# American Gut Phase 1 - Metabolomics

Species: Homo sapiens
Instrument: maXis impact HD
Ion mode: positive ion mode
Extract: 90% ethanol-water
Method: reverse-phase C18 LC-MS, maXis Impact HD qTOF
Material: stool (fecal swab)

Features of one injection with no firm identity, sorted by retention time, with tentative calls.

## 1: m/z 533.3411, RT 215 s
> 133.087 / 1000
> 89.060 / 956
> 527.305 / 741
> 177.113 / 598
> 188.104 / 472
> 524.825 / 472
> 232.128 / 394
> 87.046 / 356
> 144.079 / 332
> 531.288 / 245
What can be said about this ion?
Small ions: 89.060 C4H9O2+. No formula scored well. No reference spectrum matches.

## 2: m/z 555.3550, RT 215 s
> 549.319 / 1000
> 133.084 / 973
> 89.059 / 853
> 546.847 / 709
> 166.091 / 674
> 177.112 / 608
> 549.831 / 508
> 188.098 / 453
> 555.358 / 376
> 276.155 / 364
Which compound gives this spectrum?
Ion formula probably C30H51O9+. This scan alone may not settle the call. Much of the strong signal is not assigned to this ion.

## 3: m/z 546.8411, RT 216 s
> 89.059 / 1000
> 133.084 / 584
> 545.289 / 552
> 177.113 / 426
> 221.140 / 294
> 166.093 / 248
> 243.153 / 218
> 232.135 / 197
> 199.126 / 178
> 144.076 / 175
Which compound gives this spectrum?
Small ions: 144.076 C5H10N3O2+, 89.059 C4H9O2+. No formula scored well. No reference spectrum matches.

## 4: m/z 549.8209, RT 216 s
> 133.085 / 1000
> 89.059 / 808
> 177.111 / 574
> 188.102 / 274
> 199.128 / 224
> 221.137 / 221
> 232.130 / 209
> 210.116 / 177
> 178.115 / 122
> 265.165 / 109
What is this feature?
Small ions: 89.059 C4H9O2+. No formula scored well. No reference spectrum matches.

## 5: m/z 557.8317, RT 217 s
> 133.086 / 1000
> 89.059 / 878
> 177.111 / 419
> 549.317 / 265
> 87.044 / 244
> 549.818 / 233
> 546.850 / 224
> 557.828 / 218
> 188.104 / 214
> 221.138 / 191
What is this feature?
Small ions: 89.059 C4H9O2+, 87.044 C4H7O2+. No formula scored well. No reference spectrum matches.

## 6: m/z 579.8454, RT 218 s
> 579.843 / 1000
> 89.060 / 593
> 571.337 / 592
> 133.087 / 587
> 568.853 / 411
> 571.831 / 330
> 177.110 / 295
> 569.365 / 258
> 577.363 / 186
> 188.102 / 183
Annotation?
Small ions: 133.087 C6H13O3+, 89.060 C4H9O2+. No formula scored well. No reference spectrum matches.

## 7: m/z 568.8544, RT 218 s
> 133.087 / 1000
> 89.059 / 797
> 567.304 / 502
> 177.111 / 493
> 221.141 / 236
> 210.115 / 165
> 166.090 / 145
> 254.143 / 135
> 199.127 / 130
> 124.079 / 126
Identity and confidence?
Small ions: 89.059 C4H9O2+. No formula scored well. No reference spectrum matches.

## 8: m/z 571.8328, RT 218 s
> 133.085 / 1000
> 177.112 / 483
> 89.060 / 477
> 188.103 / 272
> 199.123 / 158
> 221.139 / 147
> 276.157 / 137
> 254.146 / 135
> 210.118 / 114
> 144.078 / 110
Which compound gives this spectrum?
Small ions: 89.060 C4H9O2+. No formula scored well. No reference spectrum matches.

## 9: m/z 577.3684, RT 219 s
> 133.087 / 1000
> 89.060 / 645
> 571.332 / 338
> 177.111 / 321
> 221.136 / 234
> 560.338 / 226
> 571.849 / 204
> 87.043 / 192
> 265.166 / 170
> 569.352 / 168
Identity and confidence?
Small ions: 89.060 C4H9O2+, 87.043 C4H7O2+. No formula scored well. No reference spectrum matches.

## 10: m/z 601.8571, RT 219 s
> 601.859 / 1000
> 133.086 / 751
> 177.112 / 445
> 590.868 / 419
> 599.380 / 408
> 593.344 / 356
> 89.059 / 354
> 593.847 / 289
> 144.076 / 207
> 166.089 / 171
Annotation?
Small ions: 144.076 C5H10N3O2+, 133.086 C6H13O3+, 89.059 C4H9O2+. No formula scored well. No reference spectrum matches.

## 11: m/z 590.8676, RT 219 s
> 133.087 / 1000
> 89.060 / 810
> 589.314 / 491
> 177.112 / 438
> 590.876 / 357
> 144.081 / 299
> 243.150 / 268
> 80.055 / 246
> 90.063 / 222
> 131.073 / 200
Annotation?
Small ions: 144.081 C10H10N+, 89.060 C4H9O2+. No formula scored well. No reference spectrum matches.

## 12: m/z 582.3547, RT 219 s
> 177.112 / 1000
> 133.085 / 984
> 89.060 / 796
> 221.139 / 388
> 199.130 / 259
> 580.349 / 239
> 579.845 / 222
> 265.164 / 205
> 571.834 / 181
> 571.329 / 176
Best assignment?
Small ions: 89.060 C4H9O2+. No formula scored well. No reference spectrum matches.

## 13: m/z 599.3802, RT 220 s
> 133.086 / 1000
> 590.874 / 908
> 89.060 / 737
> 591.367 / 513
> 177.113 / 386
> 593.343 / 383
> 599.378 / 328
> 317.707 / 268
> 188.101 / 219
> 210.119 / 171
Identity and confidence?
Small ions: 133.086 C6H13O3+, 89.060 C4H9O2+. No formula scored well. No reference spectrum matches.

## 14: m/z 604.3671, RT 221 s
> 89.060 / 1000 "C4H9O2+"
> 133.085 / 1000 "C6H13O3+"
> 177.114 / 814 "C11H15NO+•"
> 221.137 / 424 "C10H21O5+"
> 602.364 / 414
> 601.855 / 332
> 199.123 / 238
> 166.091 / 225
> 593.341 / 221
> 155.099 / 219
Identity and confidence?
Composition C30H54NO11+; not identified further. This scan alone may not settle the call. Confidence 0.94.

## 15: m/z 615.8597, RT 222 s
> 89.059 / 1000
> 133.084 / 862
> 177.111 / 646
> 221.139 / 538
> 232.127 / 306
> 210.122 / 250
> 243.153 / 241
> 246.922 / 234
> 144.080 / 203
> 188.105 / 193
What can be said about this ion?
Small ions: 144.080 C10H10N+, 89.059 C4H9O2+. No formula scored well. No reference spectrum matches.
